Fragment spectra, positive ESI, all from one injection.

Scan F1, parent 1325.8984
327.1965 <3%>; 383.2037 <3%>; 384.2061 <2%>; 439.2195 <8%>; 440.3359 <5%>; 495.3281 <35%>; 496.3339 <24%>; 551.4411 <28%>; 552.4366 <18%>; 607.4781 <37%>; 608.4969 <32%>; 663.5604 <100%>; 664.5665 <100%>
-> Tentative composition C84H127O8P2+. This ion alone may not settle the call. Some main peaks are unassigned, so the spectrum may be mixed. RT 3530 s.

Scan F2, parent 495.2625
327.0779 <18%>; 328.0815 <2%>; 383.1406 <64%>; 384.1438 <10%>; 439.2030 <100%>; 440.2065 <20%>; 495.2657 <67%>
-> [M+H]+ of C30H39O4P; best candidate, uncertain: tris(4-tert-butylphenyl) phosphate, CC(C)(C)c1ccc(OP(=O)(Oc2ccc(C(C)(C)C)cc2)Oc2ccc(C(C)(C)C)cc2)cc1. (p = 0.54). RT 3533 s.
Peak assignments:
  327.0779: C18H16O4P+ (loss of C12H24)
  383.1406: C22H24O4P+ (loss of C8H16)
  439.2030: C26H32O4P+ (loss of C4H8)
  495.2657: C30H40O4P+ precursor
Candidates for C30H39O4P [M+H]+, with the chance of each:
  tris(4-tert-butylphenyl) phosphate, CC(C)(C)c1ccc(OP(=O)(Oc2ccc(C(C)(C)C)cc2)Oc2ccc(C(C)(C)C)cc2)cc1, p=0.54
  Tris(tert-butylphenyl) phosphate, CC(C)(C)c1ccccc1OP(=O)(Oc1ccccc1C(C)(C)C)Oc1ccccc1C(C)(C)C, p=0.09
  tris[4-(2-methylpropyl)phenyl] phosphate, CC(C)Cc1ccc(OP(=O)(Oc2ccc(CC(C)C)cc2)Oc2ccc(CC(C)C)cc2)cc1, p=0.06
  something else, p=0.31

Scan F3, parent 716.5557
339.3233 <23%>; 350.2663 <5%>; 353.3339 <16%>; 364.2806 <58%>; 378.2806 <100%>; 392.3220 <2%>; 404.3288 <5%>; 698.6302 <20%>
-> Ion formula C40H79NO7P+; adduct and structure open. This scan alone may not settle the call. RT 3550 s.

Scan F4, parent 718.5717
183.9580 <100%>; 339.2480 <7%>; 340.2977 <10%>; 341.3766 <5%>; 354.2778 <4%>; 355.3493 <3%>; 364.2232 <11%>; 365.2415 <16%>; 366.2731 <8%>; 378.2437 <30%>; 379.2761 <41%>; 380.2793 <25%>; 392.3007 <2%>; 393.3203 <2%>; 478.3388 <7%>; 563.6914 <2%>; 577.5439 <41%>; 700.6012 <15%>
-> Tentative composition C40H81NO7P+. RT 3555 s.

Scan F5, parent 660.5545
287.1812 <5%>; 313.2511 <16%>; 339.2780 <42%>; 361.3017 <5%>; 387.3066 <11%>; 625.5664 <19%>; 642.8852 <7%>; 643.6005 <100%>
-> Tentative composition C41H74NO5+. This scan alone may not settle the call. Some main peaks are unassigned, so the spectrum may be mixed. RT 3561 s.

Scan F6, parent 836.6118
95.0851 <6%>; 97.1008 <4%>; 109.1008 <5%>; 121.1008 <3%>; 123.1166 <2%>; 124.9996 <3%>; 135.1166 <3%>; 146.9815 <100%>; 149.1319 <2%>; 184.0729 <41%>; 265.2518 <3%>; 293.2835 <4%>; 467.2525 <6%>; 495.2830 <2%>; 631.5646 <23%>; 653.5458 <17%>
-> Likely formula C46H88NO8P ([M+Na]+, ion C46H88NNaO8P+). Class: Glycerophospholipids. This scan alone may not settle the call. (p = 0.76). RT 3562 s.
Peak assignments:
  95.0851: C7H11+
  109.1008: C8H13+
  146.9815: C2H5NaO4P+
  467.2525: C23H41NaO6P+

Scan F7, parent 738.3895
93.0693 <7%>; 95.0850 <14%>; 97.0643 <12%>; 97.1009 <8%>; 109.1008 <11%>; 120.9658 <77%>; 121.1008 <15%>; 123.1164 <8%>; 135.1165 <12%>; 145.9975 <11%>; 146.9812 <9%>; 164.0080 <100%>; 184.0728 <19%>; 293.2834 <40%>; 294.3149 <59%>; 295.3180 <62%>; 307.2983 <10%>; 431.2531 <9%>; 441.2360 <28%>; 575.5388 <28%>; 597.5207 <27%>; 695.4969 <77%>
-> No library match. No confident formula. Small ions: 135.1165 C10H15+, 123.1164 C9H15+, 121.1008 C9H13+, 109.1008 C8H13+, 97.1009 C7H13+, 95.0850 C7H11+, 93.0693 C7H9+. RT 3570 s.

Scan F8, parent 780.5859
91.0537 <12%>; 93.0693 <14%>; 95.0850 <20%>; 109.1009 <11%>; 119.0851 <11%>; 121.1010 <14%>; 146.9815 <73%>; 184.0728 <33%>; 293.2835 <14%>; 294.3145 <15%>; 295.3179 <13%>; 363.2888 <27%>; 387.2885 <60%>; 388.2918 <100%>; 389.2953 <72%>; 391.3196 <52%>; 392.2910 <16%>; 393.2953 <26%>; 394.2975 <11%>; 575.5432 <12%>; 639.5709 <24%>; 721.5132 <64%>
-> Tentative composition C45H83NO7P+. This scan alone may not settle the call. (p = 0.70). RT 3571 s.
Peak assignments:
  91.0537: C7H7+
  93.0693: C7H9+
  95.0850: C7H11+
  109.1009: C8H13+
  119.0851: C9H11+
  121.1010: C9H13+
  184.0728: C5H15NO4P+
  293.2835: C20H37O+
  294.3145: C20H40N+
  363.2888: C23H39O3+
  387.2885: C25H39O3+
  391.3196: C25H43O3+
  392.2910: C20H43NO4P+
  575.5432: C41H69N+•
  639.5709: C43H75O3+ (loss of C2H8NO4P)
  721.5132: C42H74O7P+ (loss of C3H9N)

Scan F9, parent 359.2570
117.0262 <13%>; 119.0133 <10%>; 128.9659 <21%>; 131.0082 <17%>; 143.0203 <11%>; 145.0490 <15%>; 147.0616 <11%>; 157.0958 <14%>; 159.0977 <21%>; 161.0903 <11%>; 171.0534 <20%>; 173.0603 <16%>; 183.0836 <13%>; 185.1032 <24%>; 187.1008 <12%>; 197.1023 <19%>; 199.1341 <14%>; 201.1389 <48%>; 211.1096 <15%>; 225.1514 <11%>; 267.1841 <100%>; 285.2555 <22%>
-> Tentative composition C23H35O3+. Some main peaks are unassigned, so the spectrum may be mixed. RT 3576 s.

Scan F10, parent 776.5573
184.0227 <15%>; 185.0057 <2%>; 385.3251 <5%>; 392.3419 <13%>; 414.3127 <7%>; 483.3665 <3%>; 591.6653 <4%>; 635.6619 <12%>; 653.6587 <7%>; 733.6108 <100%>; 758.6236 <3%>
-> Tentative composition C45H79NO7P+. This scan alone may not settle the call. Some main peaks are unassigned, so the spectrum may be mixed. RT 3579 s.

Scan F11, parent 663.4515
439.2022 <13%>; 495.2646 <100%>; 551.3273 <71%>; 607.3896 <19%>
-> [M+H]+ of C42H63O4P; probably Tris(2,4-di-tert-butylphenyl)phosphate, CC(C)(C)c1ccc(OP(=O)(Oc2ccc(C(C)(C)C)cc2C(C)(C)C)Oc2ccc(C(C)(C)C)cc2C(C)(C)C)c(C(C)(C)C)c1 or a near isomer. Class: Organic phosphoric acids and derivatives. (p = 0.75). RT 3582 s.
Peak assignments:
  439.2022: C26H32O4P+
  495.2646: C30H40O4P+ (loss of C12H24)
  551.3273: C34H48O4P+ (loss of C8H16)
  607.3896: C38H56O4P+ (loss of C4H8)
Candidates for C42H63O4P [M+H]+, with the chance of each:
  Tris(2,4-di-tert-butylphenyl)phosphate, CC(C)(C)c1ccc(OP(=O)(Oc2ccc(C(C)(C)C)cc2C(C)(C)C)Oc2ccc(C(C)(C)C)cc2C(C)(C)C)c(C(C)(C)C)c1, p=0.40
  tris(3,5-ditert-butylphenyl) phosphate, CC(C)(C)c1cc(OP(=O)(Oc2cc(C(C)(C)C)cc(C(C)(C)C)c2)Oc2cc(C(C)(C)C)cc(C(C)(C)C)c2)cc(C(C)(C)C)c1, p=0.04
  something else, p=0.56

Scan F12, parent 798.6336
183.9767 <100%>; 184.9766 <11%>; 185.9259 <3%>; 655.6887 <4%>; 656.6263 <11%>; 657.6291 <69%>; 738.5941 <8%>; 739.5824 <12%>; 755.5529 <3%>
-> Tentative composition C46H89NO7P+. This scan alone may not settle the call. (p = 0.67). RT 3584 s.
Peak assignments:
  657.6291: C41H86O3P+ (loss of C5H3NO4)
  739.5824: C43H82NO6P+•

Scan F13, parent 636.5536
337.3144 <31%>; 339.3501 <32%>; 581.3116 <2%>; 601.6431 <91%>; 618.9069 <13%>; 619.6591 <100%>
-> Likely inorganic or metal-containing ion. (p = 0.80). RT 3585 s.

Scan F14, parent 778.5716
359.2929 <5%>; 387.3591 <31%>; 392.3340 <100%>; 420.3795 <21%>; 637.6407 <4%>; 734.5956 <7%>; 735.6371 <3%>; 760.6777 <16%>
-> Tentative composition C45H81NO7P+. RT 3587 s.

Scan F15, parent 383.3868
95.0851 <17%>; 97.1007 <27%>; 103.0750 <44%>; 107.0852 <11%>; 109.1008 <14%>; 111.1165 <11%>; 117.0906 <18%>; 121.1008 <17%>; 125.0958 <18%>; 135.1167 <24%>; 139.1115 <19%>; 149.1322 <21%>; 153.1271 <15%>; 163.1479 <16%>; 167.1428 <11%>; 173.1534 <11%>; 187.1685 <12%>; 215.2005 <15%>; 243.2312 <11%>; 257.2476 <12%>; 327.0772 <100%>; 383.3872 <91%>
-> Likely formula C25H50O2 ([M+H]+, ion C25H51O2+). Class: Fatty Acyls. (p = 0.87). RT 3587 s.
Peak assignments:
  95.0851: C7H11+
  97.1007: C7H13+
  103.0750: C5H11O2+
  107.0852: C8H11+
  109.1008: C8H13+
  111.1165: C8H15+
  117.0906: C6H13O2+
  121.1008: C9H13+
  125.0958: C8H13O+
  135.1167: C10H15+
  139.1115: C9H15O+
  149.1322: C11H17+
  153.1271: C10H17O+
  163.1479: C12H19+
  167.1428: C11H19O+
  173.1534: C10H21O2+
  187.1685: C11H23O2+ (loss of C14H28)
  215.2005: C13H27O2+ (loss of C12H24)
  243.2312: C15H31O2+ (loss of C10H20)
  257.2476: C16H33O2+ (loss of C9H18)
  383.3872: C25H51O2+ precursor
Candidates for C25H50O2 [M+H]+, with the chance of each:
  Methyl tetracosanoate, CCCCCCCCCCCCCCCCCCCCCCCC(=O)OC, p=0.38
  something else, p=0.62

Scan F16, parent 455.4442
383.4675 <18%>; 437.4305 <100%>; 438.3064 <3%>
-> Tentative composition C29H59O3+. RT 3590 s.

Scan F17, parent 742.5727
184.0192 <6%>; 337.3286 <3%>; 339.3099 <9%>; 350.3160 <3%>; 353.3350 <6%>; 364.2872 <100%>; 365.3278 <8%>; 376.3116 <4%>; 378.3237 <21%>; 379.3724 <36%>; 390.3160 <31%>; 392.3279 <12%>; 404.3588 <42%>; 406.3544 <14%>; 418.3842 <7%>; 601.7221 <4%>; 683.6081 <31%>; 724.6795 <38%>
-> Tentative composition C42H81NO7P+. This scan alone may not settle the call. (p = 0.74). RT 3595 s.
Peak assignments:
  390.3160: C28H40N+
  392.3279: C21H47NO3P+

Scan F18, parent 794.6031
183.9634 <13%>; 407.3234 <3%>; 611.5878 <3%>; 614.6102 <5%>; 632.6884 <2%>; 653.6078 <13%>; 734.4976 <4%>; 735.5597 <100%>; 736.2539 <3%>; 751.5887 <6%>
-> Tentative composition C46H85NO7P+. RT 3604 s.

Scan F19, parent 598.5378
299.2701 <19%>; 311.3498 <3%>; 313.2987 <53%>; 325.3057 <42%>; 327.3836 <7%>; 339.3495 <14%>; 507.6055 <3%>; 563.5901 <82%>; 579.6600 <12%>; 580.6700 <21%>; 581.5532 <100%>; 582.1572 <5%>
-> Tentative composition C36H72NO5+. This scan alone may not settle the call. RT 3609 s.

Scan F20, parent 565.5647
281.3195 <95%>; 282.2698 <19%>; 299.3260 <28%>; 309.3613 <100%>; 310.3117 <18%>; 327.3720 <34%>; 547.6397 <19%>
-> Ion formula C36H73N2O2+; adduct and structure open. This scan alone may not settle the call. Some main peaks are unassigned, so the spectrum may be mixed. RT 3614 s.

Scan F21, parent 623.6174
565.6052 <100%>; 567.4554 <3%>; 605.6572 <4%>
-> Tentative composition C38H79N4O2+. This scan alone may not settle the call. RT 3615 s.

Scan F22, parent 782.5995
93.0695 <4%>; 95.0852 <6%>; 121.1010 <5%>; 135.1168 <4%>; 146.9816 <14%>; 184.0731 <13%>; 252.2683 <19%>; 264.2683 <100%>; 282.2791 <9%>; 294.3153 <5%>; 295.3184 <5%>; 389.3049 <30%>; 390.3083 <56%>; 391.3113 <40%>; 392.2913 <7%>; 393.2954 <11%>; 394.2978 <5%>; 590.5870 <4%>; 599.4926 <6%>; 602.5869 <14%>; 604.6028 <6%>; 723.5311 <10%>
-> Tentatively the lipid PE 40:2 (C45H86NO8P, [M+H-H2O]+). This scan alone may not settle the call. (p = 0.64). RT 3623 s.
Peak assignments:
  93.0695: C7H9+
  95.0852: C7H11+
  121.1010: C9H13+
  184.0731: C5H15NO4P+
  252.2683: C17H34N+
  264.2683: C18H34N+
  282.2791: C18H36NO+
  294.3153: C20H40N+
  389.3049: C25H41O3+
  392.2913: C20H43NO4P+
  590.5870: C39H76NO2+ (loss of C6H9O5P)
  602.5869: C40H76NO2+ (loss of C5H9O5P)
  604.6028: C40H78NO2+ (loss of C5H7O5P)
  723.5311: C42H76O7P+ (loss of C3H9N)

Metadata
Organism: Homo sapiens
MS platform: LTQ Orbitrap Velos
Material: Calu-3 2B4 cells
Method: lipidomics, positive mode
Treatment: MERS-CoV expressing RFP infection
Time: 24 hours
Study: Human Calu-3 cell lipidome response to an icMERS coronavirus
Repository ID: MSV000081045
